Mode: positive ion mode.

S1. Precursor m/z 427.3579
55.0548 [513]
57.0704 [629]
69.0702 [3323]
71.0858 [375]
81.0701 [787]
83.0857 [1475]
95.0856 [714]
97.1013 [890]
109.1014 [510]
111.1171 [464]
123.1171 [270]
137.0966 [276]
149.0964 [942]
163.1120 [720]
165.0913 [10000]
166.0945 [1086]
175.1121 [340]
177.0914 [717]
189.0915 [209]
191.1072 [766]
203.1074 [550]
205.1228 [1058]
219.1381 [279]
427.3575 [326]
Ion C29H47O2+, likely [M+H]+ of C29H46O2; structure open. Likely class: Prenol lipids. Eluted at 5.7 min.
Peak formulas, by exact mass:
- 427.3575 C29H47O2+ (precursor)
- 205.1228 C13H17O2+
- 203.1074 C13H15O2+
- 191.1072 C12H15O2+
- 177.0914 C11H13O2+
- 165.0913 C10H13O2+
- 163.1120 C11H15O+
- 149.0964 C10H13O+
- 111.1171 C8H15+
- 109.1014 C8H13+
- 97.1013 C7H13+
- 95.0856 C7H11+
- 83.0857 C6H11+
- 81.0701 C6H9+
- 69.0702 C5H9+
- 57.0704 C4H9+
- 55.0548 C4H7+
Chance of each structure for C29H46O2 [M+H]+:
- CC(C)=CCCC(C)=CCCC(C)CCCC1(C)CCc2c(C)c(O)c(C)c(C)c2O1: 0.49
- something else: 0.51

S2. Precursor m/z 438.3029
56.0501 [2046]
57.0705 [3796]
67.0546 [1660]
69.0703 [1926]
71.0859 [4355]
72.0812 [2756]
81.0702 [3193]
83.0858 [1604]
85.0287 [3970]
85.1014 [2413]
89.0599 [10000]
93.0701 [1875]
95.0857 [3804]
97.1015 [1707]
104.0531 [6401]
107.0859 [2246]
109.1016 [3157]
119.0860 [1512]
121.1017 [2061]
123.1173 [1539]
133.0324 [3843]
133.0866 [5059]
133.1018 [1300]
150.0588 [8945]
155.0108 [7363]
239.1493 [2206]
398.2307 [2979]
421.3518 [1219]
Low-mass fragments fit 133.1018 C10H13+, 133.0866 C6H13O3+, 123.1173 C9H15+, 121.1017 C9H13+, 119.0860 C9H11+, 109.1016 C8H13+, 107.0859 C8H11+, 97.1015 C7H13+, 95.0857 C7H11+, 93.0701 C7H9+, 89.0599 C4H9O2+, 85.1014 C6H13+, 85.0287 C4H5O2+, 83.0858 C6H11+, 81.0702 C6H9+, 72.0812 C4H10N+, 71.0859 C5H11+, 69.0703 C5H9+, 67.0546 C5H7+, 57.0705 C4H9+, 56.0501 C3H6N+. Formula: undetermined. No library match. Eluted at 5.6 min.

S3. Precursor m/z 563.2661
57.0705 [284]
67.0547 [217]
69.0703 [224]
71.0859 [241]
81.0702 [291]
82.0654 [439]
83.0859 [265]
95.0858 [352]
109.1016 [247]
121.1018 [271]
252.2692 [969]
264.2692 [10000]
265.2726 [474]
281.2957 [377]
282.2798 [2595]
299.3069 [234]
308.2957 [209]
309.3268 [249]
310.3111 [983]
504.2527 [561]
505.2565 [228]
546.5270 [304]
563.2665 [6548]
Ranked ion formulas (unconfirmed): C21H43N2O15+ (89% of fragment height). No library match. Eluted at 5.7 min.

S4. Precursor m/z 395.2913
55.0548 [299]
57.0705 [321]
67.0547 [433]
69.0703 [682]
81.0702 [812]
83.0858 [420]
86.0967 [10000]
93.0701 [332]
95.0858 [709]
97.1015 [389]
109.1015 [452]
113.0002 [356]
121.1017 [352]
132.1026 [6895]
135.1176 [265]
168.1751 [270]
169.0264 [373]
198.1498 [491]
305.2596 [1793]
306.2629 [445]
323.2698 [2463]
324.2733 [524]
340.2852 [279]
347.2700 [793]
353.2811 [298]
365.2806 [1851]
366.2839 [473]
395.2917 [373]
Tentative composition C22H39N2O4+. Eluted at 5.8 min.
Peak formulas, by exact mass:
- 395.2917 C22H39N2O4+ (precursor)
- 365.2806 C21H37N2O3+ (loss of CH2O)
- 347.2700 C21H35N2O2+ (loss of CH4O2)
- 323.2698 C19H35N2O2+ (loss of C3H4O2)
- 305.2596 C19H33N2O+ (loss of C3H6O3)
- 198.1498 C11H20NO2+ (loss of C11H19NO2)
- 132.1026 C6H14NO2+
- 109.1015 C8H13+
- 95.0858 C7H11+
- 86.0967 C5H12N+
- 83.0858 C6H11+
- 81.0702 C6H9+
- 69.0703 C5H9+
- 67.0547 C5H7+

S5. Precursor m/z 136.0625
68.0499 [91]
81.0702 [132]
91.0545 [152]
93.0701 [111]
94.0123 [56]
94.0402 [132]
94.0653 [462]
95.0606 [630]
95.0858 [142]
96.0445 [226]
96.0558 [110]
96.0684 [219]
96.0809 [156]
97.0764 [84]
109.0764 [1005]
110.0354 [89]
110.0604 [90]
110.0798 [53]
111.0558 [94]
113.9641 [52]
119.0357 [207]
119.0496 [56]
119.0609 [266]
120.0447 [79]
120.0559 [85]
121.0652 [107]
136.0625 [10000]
Tentative composition C5H6N5+. Eluted at 5.6 min.

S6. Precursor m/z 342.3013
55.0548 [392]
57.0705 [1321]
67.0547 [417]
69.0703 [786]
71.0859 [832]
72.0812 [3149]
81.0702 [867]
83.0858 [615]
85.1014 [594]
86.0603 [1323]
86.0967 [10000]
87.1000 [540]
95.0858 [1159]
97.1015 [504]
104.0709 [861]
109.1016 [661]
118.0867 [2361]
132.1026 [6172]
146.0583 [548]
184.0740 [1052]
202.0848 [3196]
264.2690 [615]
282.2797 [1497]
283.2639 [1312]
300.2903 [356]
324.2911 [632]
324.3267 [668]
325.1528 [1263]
Tentatively Leu-C14:0, CCCCCCCCCCCCCC(=O)NC(CC(C)C)C(=O)O or a related isomer (C20H39NO3, [M+H]+). Likely class: Carboxylic acids and derivatives. Eluted at 5.6 min.
Peak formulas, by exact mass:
- 324.2911 C20H38NO2+ (loss of H2O)
- 283.2639 C18H35O2+ (loss of C2H5NO)
- 282.2797 C18H36NO+ (loss of C2H4O2)
- 264.2690 C18H34N+ (loss of C2H6O3)
- 132.1026 C6H14NO2+
- 118.0867 C5H12NO2+
- 109.1016 C8H13+
- 104.0709 C4H10NO2+
- 97.1015 C7H13+
- 95.0858 C7H11+
- 86.0967 C5H12N+
- 86.0603 C4H8NO+
- 85.1014 C6H13+
- 83.0858 C6H11+
- 81.0702 C6H9+
- 72.0812 C4H10N+
- 71.0859 C5H11+
- 69.0703 C5H9+
- 67.0547 C5H7+
- 57.0705 C4H9+

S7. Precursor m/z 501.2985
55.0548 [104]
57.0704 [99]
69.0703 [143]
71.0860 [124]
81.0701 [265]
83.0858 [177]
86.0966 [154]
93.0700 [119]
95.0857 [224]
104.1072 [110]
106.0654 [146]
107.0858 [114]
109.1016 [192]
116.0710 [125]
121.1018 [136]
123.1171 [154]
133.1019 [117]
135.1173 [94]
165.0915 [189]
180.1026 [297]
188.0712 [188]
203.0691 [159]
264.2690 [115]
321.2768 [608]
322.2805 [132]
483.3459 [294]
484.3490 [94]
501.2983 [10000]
Low-mass fragments fit 135.1173 C10H15+, 133.1019 C10H13+, 123.1171 C9H15+, 121.1018 C9H13+, 116.0710 C5H10NO2+, 109.1016 C8H13+, 107.0858 C8H11+, 106.0654 C7H8N+, 104.1072 C5H14NO+, 95.0857 C7H11+, 93.0700 C7H9+, 86.0966 C5H12N+, 83.0858 C6H11+, 81.0701 C6H9+, 71.0860 C5H11+, 69.0703 C5H9+, 57.0704 C4H9+, 55.0548 C4H7+. Formula: undetermined. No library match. Eluted at 5.6 min.

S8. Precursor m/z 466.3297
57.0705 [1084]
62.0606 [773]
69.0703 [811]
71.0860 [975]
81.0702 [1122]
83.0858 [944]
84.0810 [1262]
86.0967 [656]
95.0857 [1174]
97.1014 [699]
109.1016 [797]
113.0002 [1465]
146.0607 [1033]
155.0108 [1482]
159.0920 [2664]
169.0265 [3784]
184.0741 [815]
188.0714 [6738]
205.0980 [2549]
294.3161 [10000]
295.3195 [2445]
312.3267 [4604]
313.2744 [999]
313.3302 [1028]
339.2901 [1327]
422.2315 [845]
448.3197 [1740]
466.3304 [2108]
Ion C23H49NO6P+, likely [M+H]+ of C23H48NO6P; structure open. Likely class: Glycerophospholipids. Eluted at 5.6 min.
Peak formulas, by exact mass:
- 466.3304 C23H49NO6P+ (precursor)
- 448.3197 C23H47NO5P+ (loss of H2O)
- 339.2901 C21H39O3+ (loss of C2H10NO3P)
- 313.2744 C19H37O3+ (loss of C4H12NO3P)
- 312.3267 C20H42NO+ (loss of C3H7O5P)
- 294.3161 C20H40N+ (loss of C3H9O6P)
- 184.0741 C5H15NO4P+
- 169.0265 C4H10O5P+
- 155.0108 C3H8O5P+
- 146.0607 C9H8NO+
- 113.0002 CH6O4P+
- 109.1016 C8H13+
- 97.1014 C7H13+
- 95.0857 C7H11+
- 86.0967 C5H12N+
- 84.0810 C5H10N+
- 83.0858 C6H11+
- 81.0702 C6H9+
- 71.0860 C5H11+
- 69.0703 C5H9+
- 62.0606 C2H8NO+
- 57.0705 C4H9+

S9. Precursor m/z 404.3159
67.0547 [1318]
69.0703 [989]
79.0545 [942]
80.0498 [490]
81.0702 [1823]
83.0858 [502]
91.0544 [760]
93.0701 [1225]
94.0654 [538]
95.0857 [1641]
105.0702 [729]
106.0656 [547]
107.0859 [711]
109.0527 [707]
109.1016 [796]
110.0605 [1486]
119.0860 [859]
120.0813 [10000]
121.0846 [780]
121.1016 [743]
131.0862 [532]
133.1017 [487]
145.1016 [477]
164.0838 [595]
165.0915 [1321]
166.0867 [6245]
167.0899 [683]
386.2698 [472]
Likely Phe-C16:0, CCCCCCCCCCCCCCCC(=O)NC(Cc1ccccc1)C(=O)O or a close isomer (C25H41NO3, [M+H]+). Likely class: Carboxylic acids and derivatives. Eluted at 5.7 min.
Peak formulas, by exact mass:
- 166.0867 C9H12NO2+
- 165.0915 C10H13O2+
- 145.1016 C11H13+
- 133.1017 C10H13+
- 131.0862 C10H11+
- 121.1016 C9H13+
- 120.0813 C8H10N+
- 119.0860 C9H11+
- 110.0605 C6H8NO+
- 109.1016 C8H13+
- 107.0859 C8H11+
- 106.0656 C7H8N+
- 105.0702 C8H9+
- 95.0857 C7H11+
- 94.0654 C6H8N+
- 93.0701 C7H9+
- 91.0544 C7H7+
- 83.0858 C6H11+
- 81.0702 C6H9+
- 80.0498 C5H6N+
- 79.0545 C6H7+
- 69.0703 C5H9+
- 67.0547 C5H7+
Chance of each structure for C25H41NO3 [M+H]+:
- Phe-C16:0, CCCCCCCCCCCCCCCC(=O)NC(Cc1ccccc1)C(=O)O: 0.81
- something else: 0.19

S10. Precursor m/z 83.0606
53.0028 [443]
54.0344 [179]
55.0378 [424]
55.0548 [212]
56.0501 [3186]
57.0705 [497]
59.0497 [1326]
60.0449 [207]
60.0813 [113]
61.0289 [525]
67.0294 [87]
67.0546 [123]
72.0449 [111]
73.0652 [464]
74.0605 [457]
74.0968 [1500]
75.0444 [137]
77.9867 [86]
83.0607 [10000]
Ion C4H7N2+, likely [M+H]+ of C4H6N2; structure open. Eluted at 5.8 min.

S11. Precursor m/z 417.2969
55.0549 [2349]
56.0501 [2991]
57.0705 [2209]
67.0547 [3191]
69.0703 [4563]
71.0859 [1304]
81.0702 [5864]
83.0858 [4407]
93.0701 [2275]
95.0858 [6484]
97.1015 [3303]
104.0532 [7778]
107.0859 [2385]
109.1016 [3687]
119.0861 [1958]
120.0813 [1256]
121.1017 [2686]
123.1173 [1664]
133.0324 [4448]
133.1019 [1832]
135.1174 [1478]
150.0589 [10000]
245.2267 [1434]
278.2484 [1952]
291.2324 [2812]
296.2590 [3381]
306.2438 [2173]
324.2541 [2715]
Low-mass fragments fit 135.1174 C10H15+, 133.1019 C10H13+, 123.1173 C9H15+, 121.1017 C9H13+, 120.0813 C8H10N+, 119.0861 C9H11+, 109.1016 C8H13+, 107.0859 C8H11+, 97.1015 C7H13+, 95.0858 C7H11+, 93.0701 C7H9+, 83.0858 C6H11+, 81.0702 C6H9+, 71.0859 C5H11+, 69.0703 C5H9+, 67.0547 C5H7+, 57.0705 C4H9+, 56.0501 C3H6N+, 55.0549 C4H7+. Formula: undetermined. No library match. Eluted at 5.8 min.

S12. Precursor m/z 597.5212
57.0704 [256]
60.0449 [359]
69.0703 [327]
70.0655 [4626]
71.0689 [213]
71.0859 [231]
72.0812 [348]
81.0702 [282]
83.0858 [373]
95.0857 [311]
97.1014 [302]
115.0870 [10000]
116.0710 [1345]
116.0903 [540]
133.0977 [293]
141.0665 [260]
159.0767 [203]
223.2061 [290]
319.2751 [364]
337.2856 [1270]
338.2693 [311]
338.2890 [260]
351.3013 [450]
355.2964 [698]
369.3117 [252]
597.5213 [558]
Ion C35H69N2O5+, likely [M+H]+ of C35H68N2O5; structure open. Likely class: Carboxylic acids and derivatives. Eluted at 5.6 min.
Peak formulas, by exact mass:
- 597.5213 C35H69N2O5+ (precursor)
- 355.2964 C20H39N2O3+
- 351.3013 C21H39N2O2+
- 337.2856 C20H37N2O2+
- 116.0710 C5H10NO2+
- 115.0870 C5H11N2O+
- 70.0655 C4H8N+
Chance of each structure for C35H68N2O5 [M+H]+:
- CCCCCCCCCCCCC(CC(=O)NC(CCCN)C(=O)O)OC(=O)CCCCCCCCCCCC(C)C (in silico): 0.10
- CC(C)CCCCCCCCCCCC(=O)OC(CCCCCCCCCC(C)C)CC(=O)NC(CCCN)C(=O)O (in silico): 0.05
- CCCCCCCCCCCCCCC(=O)OC(CCCCCCC)CCCCCCC(=O)NC(CCCN)C(=O)O: 0.03
- 5-amino-2-(9-undecanoyloxynonadecanoylamino)pentanoic acid, CCCCCCCCCCC(=O)OC(CCCCCCCCCC)CCCCCCCC(=O)NC(CCCN)C(=O)O: 0.03
- something else: 0.79

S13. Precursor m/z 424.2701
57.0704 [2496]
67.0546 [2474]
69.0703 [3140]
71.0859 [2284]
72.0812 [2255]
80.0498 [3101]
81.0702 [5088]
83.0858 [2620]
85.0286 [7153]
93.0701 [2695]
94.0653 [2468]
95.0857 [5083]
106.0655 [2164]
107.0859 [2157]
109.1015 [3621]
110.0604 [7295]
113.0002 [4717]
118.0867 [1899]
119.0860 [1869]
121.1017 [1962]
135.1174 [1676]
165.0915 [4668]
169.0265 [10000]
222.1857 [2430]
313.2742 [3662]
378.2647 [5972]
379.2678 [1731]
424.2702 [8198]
Tentative composition C23H38NO6+. Eluted at 5.7 min.
Peak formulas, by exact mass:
- 424.2702 C23H38NO6+ (precursor)
- 378.2647 C22H36NO4+ (loss of CH2O2)
- 222.1857 C14H24NO+
- 165.0915 C10H13O2+
- 135.1174 C10H15+
- 121.1017 C9H13+
- 119.0860 C9H11+
- 118.0867 C5H12NO2+
- 110.0604 C6H8NO+
- 109.1015 C8H13+
- 107.0859 C8H11+
- 106.0655 C7H8N+
- 95.0857 C7H11+
- 94.0653 C6H8N+
- 93.0701 C7H9+
- 85.0286 C4H5O2+
- 83.0858 C6H11+
- 81.0702 C6H9+
- 80.0498 C5H6N+
- 72.0812 C4H10N+
- 71.0859 C5H11+
- 69.0703 C5H9+
- 67.0546 C5H7+
- 57.0704 C4H9+

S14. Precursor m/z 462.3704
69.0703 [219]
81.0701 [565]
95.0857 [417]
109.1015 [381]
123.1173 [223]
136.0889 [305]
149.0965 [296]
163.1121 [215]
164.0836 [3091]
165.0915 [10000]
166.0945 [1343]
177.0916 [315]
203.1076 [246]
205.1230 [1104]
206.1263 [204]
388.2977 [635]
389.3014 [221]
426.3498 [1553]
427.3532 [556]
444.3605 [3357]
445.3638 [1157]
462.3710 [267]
Neutral losses: H2O to 444.3605, 2 H2O to 426.3498. Ranked ion formulas (unconfirmed): C27H48N3O3+ (82% of fragment height); C25H53NO4P+ (82% of fragment height). Top candidate: [M+H]+ of C27H47N3O3. If C27H48N3O3+: peaks explained: 444.3605 C27H46N3O2+, 426.3498 C27H44N3O+, 388.2977 C23H38N3O2+, 205.1230 C13H17O2+, 165.0915 C10H13O2+, 95.0857 C7H11+, 81.0701 C6H9+. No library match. Eluted at 5.7 min.

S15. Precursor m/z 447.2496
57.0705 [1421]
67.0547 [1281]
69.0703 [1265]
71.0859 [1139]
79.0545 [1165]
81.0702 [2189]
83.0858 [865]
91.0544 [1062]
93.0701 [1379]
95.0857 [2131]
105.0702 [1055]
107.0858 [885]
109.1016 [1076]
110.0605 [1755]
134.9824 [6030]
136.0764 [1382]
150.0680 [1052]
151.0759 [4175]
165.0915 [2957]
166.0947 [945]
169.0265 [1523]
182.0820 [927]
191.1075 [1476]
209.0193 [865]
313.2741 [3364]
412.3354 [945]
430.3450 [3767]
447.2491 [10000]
Low-mass fragments fit 136.0764 C8H10NO+, 110.0605 C6H8NO+, 109.1016 C8H13+, 107.0858 C8H11+, 105.0702 C8H9+, 95.0857 C7H11+, 93.0701 C7H9+, 91.0544 C7H7+, 83.0858 C6H11+, 81.0702 C6H9+, 79.0545 C6H7+, 71.0859 C5H11+, 69.0703 C5H9+, 67.0547 C5H7+, 57.0705 C4H9+. Formula: undetermined. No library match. Eluted at 5.6 min.

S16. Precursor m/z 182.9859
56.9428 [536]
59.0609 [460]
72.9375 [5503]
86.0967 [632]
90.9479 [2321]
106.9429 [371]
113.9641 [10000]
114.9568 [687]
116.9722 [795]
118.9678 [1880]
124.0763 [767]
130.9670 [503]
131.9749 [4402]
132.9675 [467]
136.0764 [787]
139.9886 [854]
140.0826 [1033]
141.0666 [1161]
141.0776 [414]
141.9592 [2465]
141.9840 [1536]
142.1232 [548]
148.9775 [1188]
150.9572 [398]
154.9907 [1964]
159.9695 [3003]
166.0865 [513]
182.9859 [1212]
Likely inorganic or metal-containing ion. Eluted at 5.7 min.

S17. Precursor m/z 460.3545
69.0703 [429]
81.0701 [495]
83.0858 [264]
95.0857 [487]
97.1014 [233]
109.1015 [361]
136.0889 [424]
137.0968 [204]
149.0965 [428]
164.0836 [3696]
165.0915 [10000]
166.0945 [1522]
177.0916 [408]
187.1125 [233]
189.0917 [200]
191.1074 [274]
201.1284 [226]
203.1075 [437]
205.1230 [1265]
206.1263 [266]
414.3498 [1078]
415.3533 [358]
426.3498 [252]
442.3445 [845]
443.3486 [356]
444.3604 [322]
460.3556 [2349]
Neutral losses: CH2O2 to 414.3498. Ranked ion formulas (unconfirmed): C27H46N3O3+ (84% of fragment height); C25H51NO4P+ (84% of fragment height). Top candidate: [M+H]+ of C27H45N3O3. If C27H46N3O3+: fragment formulas: 442.3445 C27H44N3O2+, 414.3498 C26H44N3O+, 205.1230 C13H17O2+, 203.1075 C13H15O2+, 177.0916 C11H13O2+, 165.0915 C10H13O2+, 149.0965 C10H13O+, 95.0857 C7H11+, 81.0701 C6H9+, 69.0703 C5H9+. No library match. Eluted at 5.8 min.

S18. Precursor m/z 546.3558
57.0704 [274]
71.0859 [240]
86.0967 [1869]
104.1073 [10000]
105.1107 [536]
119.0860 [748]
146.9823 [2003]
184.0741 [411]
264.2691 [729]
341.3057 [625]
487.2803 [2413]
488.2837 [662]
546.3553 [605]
Ion C26H54NNaO7P+, likely [M+Na]+ of C26H54NO7P; structure open. Likely class: Glycerophospholipids. Eluted at 5.6 min.
Peak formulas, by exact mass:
- 546.3553 C26H54NNaO7P+ (precursor)
- 487.2803 C23H45NaO7P+ (loss of C3H9N)
- 341.3057 C21H41O3+
- 264.2691 C18H34N+
- 146.9823 C2H5NaO4P+
- 119.0860 C9H11+
- 104.1073 C5H14NO+
- 86.0967 C5H12N+

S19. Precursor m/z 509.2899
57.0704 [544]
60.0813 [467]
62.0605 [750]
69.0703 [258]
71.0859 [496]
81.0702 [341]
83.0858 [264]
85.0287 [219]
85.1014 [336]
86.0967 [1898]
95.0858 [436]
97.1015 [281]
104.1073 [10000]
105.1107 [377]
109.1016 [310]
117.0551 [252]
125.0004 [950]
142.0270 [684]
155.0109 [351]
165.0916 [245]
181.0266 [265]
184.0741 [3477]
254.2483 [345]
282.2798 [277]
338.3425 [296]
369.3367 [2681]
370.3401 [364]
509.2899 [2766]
Low-mass fragments fit 104.1073 C5H14NO+, 86.0967 C5H12N+, 62.0605 C2H8NO+, 57.0704 C4H9+. Formula: undetermined. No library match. Eluted at 5.6 min.

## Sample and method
Sample origin: Mus musculus
Mass spectrometer: Q-Exactive
Study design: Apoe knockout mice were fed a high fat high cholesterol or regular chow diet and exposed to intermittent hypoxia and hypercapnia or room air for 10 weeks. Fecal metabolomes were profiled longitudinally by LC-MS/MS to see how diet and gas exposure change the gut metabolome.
Material: feces
Genotype: Apoe knockout
Project: ApoEKO IHC mousegut
